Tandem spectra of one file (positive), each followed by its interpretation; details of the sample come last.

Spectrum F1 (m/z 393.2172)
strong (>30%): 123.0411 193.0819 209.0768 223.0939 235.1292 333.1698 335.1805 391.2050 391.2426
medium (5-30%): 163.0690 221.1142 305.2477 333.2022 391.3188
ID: No confident formula. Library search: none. Elutes at 11.2 min.

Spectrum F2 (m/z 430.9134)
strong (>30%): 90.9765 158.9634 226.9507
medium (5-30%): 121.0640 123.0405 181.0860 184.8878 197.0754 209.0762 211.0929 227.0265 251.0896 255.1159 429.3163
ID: Likely inorganic or metal-containing ion. Elutes at 9.6 min.

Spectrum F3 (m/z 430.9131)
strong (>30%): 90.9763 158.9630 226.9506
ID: Reads as salt cluster ion (C6H6O12Na7+). Elutes at 11.9 min.

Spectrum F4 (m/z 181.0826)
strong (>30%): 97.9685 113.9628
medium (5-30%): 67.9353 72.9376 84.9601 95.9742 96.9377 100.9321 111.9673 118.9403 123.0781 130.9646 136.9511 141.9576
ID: Likely inorganic or metal-containing ion. Elutes at 12.1 min.

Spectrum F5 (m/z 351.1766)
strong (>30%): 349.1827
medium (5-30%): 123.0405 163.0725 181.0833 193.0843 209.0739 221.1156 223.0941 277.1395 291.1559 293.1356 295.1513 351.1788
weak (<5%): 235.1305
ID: Tentative composition C17H28NaO6+. This spectrum alone may not be enough to confirm it. Much of the strong signal is not assigned to this ion. Elutes at 11.4 min.

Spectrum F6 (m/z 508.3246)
strong (>30%): 264.2681 [C18H34N+] 448.3025 508.3230 [precursor]
medium (5-30%): 265.2620 282.2778 [C18H36NO+] 306.2788 324.2896 388.2814 426.3225 449.3061
weak (<5%): 366.2980 [C22H40NO3+] 389.2880 [C21H41O6+] 450.3066
ID: Tentatively [(2S,3S,4R)-2-acetamido-3,4-diacetyloxyoctadecyl] acetate, CCCCCCCCCCCCCCC(OC(C)=O)C(OC(C)=O)C(COC(C)=O)NC(C)=O or a related isomer (C26H47NO7, [M+Na]+). Likely class: Carboxylic acids and derivatives. Elutes at 7.9 min.
Chance of each structure for C26H47NO7 [M+Na]+: 0.33 [(2S,3S,4R)-2-acetamido-3,4-diacetyloxyoctadecyl] acetate, CCCCCCCCCCCCCCC(OC(C)=O)C(OC(C)=O)C(COC(C)=O)NC(C)=O; 0.07 CC(=O)NC(COC(C)=O)C(OC(C)=O)C(CCCCCCCCCCCC(C)C)OC(C)=O (in silico); 0.05 [(2R,3R,6S)-2-acetamido-3,6-diacetyloxyoctadecyl] acetate, CCCCCCCCCCCCC(CCC(OC(C)=O)C(COC(C)=O)NC(C)=O)OC(C)=O; 0.55 something else

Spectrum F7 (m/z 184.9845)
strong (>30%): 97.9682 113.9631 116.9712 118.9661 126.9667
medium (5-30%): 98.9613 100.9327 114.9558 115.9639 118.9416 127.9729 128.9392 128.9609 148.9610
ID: Likely inorganic or metal-containing ion. Elutes at 12.0 min.

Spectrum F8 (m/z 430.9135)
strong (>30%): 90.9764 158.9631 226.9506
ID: Reads as salt cluster ion (C6H6O12Na7+). Elutes at 11.9 min.

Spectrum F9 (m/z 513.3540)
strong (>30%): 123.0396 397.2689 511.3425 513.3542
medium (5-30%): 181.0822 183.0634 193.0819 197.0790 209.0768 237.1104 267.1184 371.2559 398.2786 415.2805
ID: No confident formula. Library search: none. Elutes at 7.7 min.

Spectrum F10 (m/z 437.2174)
strong (>30%): 123.0412 179.0669 [C8H9N3O2+•] 179.1043 [C9H13N3O+•] 181.0832 [C8H11N3O2+•] 191.0666 193.0823 195.0984 [C9H13N3O2+•] 209.0754 235.0961 [C14H11N4+] 235.1280 237.1089 [C11H15N3O3+•] 307.1501 [C15H21N3O4+•] 435.1963 435.2693
ID: Tentative composition C24H29N4O4+. Elutes at 11.7 min.

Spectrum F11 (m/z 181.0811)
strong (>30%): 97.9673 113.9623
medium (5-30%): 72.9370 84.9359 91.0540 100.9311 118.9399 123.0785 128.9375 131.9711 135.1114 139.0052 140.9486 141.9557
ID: Likely inorganic or metal-containing ion. Elutes at 12.2 min.

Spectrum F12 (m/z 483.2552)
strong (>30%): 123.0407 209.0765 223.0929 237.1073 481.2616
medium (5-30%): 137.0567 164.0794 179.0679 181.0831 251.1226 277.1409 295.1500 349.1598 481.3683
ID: No confident formula. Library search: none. Elutes at 9.0 min.

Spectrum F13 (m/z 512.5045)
strong (>30%): 256.2628 [C16H34NO+] 283.2617 [C18H35O2+] 512.5028 [precursor]
medium (5-30%): 121.0608 123.0410 181.0831 193.0813 197.0744 228.2302 [C14H30NO+] 255.1173 257.2670 274.2749 284.2685 311.2958
ID: Tentative composition C32H66NO3+. Elutes at 8.9 min.

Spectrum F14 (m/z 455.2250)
strong (>30%): 123.0415 179.0680 181.0819 [C8H14NaO3+] 193.0825 [C9H14NaO3+] 197.0778 [C8H14NaO4+] 209.0765 [C9H14NaO4+] 223.0935 [C10H16NaO4+] 267.1184 [C12H20NaO5+]
medium (5-30%): 177.0858 179.1056 [C11H15O2+] 235.1311 [C14H19O3+] 237.1084 [C11H18NaO4+] 255.1192 [C11H20NaO5+] 281.1350 [C13H22NaO5+]
ID: Ion C21H36NaO9+, likely [M+Na]+ of C21H36O9; structure open. Elutes at 11.5 min.

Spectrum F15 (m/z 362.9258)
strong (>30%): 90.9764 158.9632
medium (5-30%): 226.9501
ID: Reads as salt cluster ion (C5H5O10Na6+). Elutes at 11.9 min.

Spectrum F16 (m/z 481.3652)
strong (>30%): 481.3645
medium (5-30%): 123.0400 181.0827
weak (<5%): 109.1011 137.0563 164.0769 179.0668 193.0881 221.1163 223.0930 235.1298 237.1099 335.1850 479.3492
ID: Fragments with one fitting formula: 109.1011 C8H13+. No confident formula. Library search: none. Elutes at 8.2 min.

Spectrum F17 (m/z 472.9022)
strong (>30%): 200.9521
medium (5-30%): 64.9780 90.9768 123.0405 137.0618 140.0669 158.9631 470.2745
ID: Likely inorganic or metal-containing ion. Elutes at 11.9 min.

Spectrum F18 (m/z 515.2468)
strong (>30%): 123.0408 137.0569 165.0495 [C4H9N2O5+] 179.0676 [C8H9N3O2+•] 181.0831 197.0755 [C5H13N2O6+] 209.0766 [C7H9N6O2+] 237.1072 251.1247 [C12H17N3O3+•] 255.1182 256.2625 283.2625 295.1520 [C16H23O5+] 512.5045
ID: Tentative composition C21H35N6O9+. This spectrum alone may not be enough to confirm it. Elutes at 11.3 min.

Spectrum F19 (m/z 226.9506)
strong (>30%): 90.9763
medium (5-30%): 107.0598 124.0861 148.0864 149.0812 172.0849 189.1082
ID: No confident formula. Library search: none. Elutes at 11.9 min.

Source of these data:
Species: Mus musculus
Acquired on: maXis
Preparation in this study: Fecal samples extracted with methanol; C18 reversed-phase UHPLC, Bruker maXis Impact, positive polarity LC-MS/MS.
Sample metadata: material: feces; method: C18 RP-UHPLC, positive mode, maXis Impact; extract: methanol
Project: SEED Mouse Fecal
